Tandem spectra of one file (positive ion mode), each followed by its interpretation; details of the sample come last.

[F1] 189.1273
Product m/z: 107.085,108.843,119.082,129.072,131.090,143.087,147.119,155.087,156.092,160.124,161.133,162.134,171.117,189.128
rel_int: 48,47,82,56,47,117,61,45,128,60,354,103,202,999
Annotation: Ion formula C13H17O+; adduct and structure open. A better scan would help confirm this. RT = 7.2 min.
Fragment ions: m/z 189.128 C13H17O+ (precursor); m/z 171.117 C13H15+ loss of H2O; m/z 161.133 C12H17+ loss of CO; m/z 143.087 C11H11+ loss of C2H6O; m/z 107.085 C8H11+ loss of C5H6O

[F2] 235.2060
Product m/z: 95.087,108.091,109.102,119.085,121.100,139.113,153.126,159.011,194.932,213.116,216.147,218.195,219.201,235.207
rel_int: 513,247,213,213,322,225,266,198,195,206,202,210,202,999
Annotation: Ion formula probably C16H27O+. Some main peaks are unassigned, so the spectrum may be mixed. RT = 7.2 min

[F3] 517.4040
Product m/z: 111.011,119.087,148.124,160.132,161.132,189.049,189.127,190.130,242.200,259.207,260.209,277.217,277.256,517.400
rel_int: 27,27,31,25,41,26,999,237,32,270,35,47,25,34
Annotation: Tentative formulas, best first: C28H57N2O4S+ (90% of fragment height). RT = 7.2 min

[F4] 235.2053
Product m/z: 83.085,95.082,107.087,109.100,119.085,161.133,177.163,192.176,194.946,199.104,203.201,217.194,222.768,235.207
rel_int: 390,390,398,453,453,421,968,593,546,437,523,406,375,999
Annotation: Ion formula probably C16H27O+. Some main peaks are unassigned, so the spectrum may be mixed. RT = 7.2 min

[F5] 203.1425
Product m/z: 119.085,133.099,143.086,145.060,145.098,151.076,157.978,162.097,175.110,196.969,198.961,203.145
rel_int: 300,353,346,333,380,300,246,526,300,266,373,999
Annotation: Ion formula C14H19O+; adduct and structure open. A better scan would help confirm this. Some main peaks are unassigned, so the spectrum may be mixed. RT = 7.3 min

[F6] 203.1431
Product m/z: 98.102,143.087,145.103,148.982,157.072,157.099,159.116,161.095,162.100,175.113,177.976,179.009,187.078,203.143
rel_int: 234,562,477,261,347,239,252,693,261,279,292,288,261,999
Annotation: Ion formula C14H19O+; adduct and structure open. A better scan would help confirm this. Some main peaks are unassigned, so the spectrum may be mixed. RT = 7.3 min

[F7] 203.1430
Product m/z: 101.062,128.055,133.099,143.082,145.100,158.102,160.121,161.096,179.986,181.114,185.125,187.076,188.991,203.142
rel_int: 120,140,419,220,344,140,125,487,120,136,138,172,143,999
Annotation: Ion formula probably C14H19O+. Some main peaks are unassigned, so the spectrum may be mixed. RT = 7.4 min

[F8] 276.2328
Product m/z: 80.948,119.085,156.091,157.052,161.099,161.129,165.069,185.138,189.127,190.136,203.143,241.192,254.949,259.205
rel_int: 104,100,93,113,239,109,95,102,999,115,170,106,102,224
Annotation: Ion formula probably C18H30NO+. RT = 7.4 min.
Fragment ions: m/z 259.205 C18H27O+ loss of NH3; m/z 203.143 C14H19O+ loss of C4H11N; m/z 189.127 C13H17O+ loss of C5H13N; m/z 119.085 C9H11+

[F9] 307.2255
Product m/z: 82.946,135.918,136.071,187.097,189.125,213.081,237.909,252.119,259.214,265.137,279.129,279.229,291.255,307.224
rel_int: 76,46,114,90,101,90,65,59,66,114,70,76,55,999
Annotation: Ion formula probably C17H32NaO3+. This ion alone may not settle the call. RT = 7.4 min

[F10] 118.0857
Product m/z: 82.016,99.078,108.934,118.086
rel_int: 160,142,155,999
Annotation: Ion formula probably C5H12NO2+. A better scan would help confirm this. RT = 7.5 min

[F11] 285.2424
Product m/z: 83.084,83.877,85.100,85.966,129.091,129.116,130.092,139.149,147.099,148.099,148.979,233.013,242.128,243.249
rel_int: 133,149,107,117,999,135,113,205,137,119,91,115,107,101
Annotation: Ion formula probably C17H33O3+. RT = 7.6 min.
Fragment ions: m/z 139.149 C10H19+; m/z 129.091 C7H13O2+; m/z 83.084 C6H11+
Ranked candidates for C17H32O3 [M+H]+: CCC(=O)OCC(C)(C)OC(C)C1CCCC(C)(C)C1, p=14%; none of these, p=86%

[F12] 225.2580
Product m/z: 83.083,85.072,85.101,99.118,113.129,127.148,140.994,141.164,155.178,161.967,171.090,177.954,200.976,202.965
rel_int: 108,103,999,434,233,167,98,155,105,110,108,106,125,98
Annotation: Ion formula C16H33+; adduct and structure open. A better scan would help confirm this. RT = 8.3 min.
Fragment ions: m/z 155.178 C11H23+ loss of C5H10; m/z 141.164 C10H21+ loss of C6H12; m/z 127.148 C9H19+ loss of C7H14; m/z 99.118 C7H15+; m/z 85.101 C6H13+

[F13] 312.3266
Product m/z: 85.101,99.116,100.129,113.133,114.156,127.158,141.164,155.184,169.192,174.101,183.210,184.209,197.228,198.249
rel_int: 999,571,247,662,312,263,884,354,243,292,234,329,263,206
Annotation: Ion formula probably C20H42NO+. A better scan would help confirm this. RT = 9.0 min

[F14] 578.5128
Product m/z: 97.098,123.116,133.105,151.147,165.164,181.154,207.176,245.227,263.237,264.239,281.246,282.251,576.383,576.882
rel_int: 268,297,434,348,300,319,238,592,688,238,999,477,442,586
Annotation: Ion formula C36H68NO4+; adduct and structure open. This ion alone may not settle the call. Some main peaks are unassigned, so the spectrum may be mixed. RT = 9.1 min

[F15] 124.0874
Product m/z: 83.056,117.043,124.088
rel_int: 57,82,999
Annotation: Ion formula C6H10N3+; adduct and structure open. A better scan would help confirm this. RT = 9.2 min

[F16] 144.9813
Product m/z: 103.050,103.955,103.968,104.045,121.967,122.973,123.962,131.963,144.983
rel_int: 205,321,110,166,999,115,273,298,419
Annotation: Reads as inorganic or metal-containing ion. RT = 9.3 min

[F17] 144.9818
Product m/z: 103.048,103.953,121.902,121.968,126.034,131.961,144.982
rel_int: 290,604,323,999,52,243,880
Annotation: Reads as inorganic or metal-containing ion. A better scan would help confirm this. RT = 9.4 min

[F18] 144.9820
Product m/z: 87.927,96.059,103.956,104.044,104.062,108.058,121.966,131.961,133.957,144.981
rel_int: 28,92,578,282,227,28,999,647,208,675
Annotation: Reads as inorganic or metal-containing ion. RT = 9.4 min

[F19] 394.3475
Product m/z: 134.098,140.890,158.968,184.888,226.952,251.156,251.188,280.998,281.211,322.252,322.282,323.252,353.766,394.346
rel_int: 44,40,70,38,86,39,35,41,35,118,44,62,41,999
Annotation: Ion formula probably C28H44N+. The call may need more than this one scan. RT = 9.4 min

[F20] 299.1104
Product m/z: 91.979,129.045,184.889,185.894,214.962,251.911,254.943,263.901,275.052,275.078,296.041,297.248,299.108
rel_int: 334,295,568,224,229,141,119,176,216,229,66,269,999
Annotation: Ion formula C12H20NaO7+; adduct and structure open. This ion alone may not settle the call. Some main peaks are unassigned, so the spectrum may be mixed. RT = 9.5 min

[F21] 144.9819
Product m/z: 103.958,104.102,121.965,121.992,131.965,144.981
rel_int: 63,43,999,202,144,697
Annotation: Probably not a sample metabolite as such: chromium adduct ion, CrC2H7NO3+. A better scan would help confirm this. RT = 9.5 min

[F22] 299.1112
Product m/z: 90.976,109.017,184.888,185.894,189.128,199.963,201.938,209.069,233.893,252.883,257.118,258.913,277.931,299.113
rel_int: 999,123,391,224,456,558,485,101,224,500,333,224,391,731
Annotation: Ion formula C12H20NaO7+; adduct and structure open. This ion alone may not settle the call. Some main peaks are unassigned, so the spectrum may be mixed. RT = 9.5 min

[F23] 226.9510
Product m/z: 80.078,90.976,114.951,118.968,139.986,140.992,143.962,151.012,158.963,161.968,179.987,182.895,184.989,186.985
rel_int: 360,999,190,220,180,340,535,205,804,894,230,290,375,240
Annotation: Reads as inorganic or metal-containing ion. RT = 9.5 min

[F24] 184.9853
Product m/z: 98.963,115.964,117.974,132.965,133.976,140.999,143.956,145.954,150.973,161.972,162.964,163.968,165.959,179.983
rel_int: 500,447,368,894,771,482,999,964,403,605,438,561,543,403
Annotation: Reads as inorganic or metal-containing ion. A better scan would help confirm this. RT = 9.5 min

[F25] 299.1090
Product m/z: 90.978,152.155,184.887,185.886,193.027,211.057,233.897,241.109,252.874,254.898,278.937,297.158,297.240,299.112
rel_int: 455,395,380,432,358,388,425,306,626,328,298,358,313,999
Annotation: Ion formula C12H20NaO7+; adduct and structure open. This ion alone may not settle the call. Some main peaks are unassigned, so the spectrum may be mixed. RT = 9.5 min

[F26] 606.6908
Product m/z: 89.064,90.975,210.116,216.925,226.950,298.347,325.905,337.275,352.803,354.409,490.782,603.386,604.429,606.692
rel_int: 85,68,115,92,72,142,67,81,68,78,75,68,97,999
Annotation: Ion formula probably C42H88N+. RT = 9.6 min

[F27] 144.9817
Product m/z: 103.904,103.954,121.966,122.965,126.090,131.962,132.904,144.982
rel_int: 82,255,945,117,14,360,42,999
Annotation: Reads as inorganic or metal-containing ion. RT = 9.6 min

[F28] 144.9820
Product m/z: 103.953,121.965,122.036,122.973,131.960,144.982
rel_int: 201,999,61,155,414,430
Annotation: Reads as inorganic or metal-containing ion. RT = 9.6 min

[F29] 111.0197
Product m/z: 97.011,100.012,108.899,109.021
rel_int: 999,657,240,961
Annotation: Ion formula probably C2H8O3P+. A better scan would help confirm this. Some main peaks are unassigned, so the spectrum may be mixed. RT = 9.7 min

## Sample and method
Species named by the depositors: Homo sapiens
Instrument: maXis
Study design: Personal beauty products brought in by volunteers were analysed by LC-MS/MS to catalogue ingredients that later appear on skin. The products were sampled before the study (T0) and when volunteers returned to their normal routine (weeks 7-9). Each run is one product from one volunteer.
Method: UPLC-Q-TOF maXis positive mode
Material: personal beauty product
Study: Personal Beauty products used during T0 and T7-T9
